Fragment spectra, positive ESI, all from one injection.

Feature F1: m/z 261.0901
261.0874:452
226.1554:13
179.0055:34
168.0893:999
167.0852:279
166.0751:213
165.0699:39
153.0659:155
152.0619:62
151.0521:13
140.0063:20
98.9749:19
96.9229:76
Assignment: Ranked ion formulas (unconfirmed): C10H17N2O4S+ (78% of fragment height). If right, neutral C10H16N2O4S, [M+H]+. Elutes at 24 s.

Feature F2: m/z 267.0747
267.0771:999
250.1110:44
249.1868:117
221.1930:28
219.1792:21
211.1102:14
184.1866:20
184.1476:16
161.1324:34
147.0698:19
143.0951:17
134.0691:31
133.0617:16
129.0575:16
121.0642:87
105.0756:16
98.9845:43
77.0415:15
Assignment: No confident match or formula. Elutes at 30 s.

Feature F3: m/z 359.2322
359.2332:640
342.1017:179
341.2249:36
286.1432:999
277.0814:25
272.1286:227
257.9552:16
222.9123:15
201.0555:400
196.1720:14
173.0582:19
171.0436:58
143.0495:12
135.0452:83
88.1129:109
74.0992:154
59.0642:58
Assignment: Ranked ion formulas (unconfirmed): C21H31N2O3+ (66% of fragment height). If right, neutral C21H30N2O3, [M+H]+. Assuming C21H31N2O3+: main product ions: 286.1432 C17H20NO3+, 272.1286 C16H18NO3+, 201.0555 C12H9O3+, 171.0436 C11H7O2+, 135.0452 C8H7O2+, 88.1129 C5H14N+. Elutes at 32 s.

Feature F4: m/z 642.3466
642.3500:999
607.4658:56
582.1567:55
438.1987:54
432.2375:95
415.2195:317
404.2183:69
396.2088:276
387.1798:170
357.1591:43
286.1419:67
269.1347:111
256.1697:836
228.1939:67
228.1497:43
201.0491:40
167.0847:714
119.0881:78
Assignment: Ion formula probably C30H53NNaO12+. This ion alone may not settle the call. Confidence 0.79. Elutes at 33 s.
Peak formulas, by exact mass: m/z 256.1697 C17H22NO+; m/z 269.1347 C21H17+; m/z 286.1419 C15H21NNaO3+; m/z 415.2195 C17H35O11+; m/z 432.2375 C22H35NNaO6+; m/z 642.3500 C30H53NNaO12+ precursor

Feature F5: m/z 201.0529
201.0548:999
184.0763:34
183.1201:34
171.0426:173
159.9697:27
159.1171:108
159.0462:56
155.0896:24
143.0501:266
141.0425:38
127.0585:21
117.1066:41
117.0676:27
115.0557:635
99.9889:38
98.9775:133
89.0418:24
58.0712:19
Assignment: Precursor loses CH2O to 171.0426. Elutes at 40 s.

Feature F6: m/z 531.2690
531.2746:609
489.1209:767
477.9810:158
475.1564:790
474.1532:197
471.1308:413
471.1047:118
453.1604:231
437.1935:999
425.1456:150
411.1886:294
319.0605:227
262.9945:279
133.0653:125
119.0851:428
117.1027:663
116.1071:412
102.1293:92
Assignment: By mass alone: 119.0851 C9H11+, 117.1027 C5H13N2O+. Elutes at 48 s.

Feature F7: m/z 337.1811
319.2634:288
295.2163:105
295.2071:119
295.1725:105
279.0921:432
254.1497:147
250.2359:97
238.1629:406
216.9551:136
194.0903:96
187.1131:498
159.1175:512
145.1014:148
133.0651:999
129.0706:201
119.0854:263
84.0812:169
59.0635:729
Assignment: Precursor loses C2H2O to 295.1725. By mass alone: 159.1175 C12H15+, 145.1014 C11H13+, 129.0706 C10H9+, 119.0854 C9H11+, 84.0812 C5H10N+. Possible markers: 84.0812 (lysine or pipecolate immonium). Elutes at 64 s.

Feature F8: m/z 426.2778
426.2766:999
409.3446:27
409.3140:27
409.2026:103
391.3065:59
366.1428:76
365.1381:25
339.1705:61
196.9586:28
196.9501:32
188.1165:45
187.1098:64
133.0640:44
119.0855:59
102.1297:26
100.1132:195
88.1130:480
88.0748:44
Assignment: By mass alone: 119.0855 C9H11+, 100.1132 C6H14N+, 88.1130 C5H14N+. Elutes at 64 s.

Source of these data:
Organism: Homo sapiens
Study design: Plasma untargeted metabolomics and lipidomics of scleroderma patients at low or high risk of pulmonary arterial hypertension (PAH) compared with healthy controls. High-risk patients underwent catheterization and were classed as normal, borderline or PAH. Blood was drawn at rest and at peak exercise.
This injection: material: plasma; method: reversed-phase LC-MS, positive mode, QTOF; clinical group: scleroderma with PAH; treatment: rest
Project: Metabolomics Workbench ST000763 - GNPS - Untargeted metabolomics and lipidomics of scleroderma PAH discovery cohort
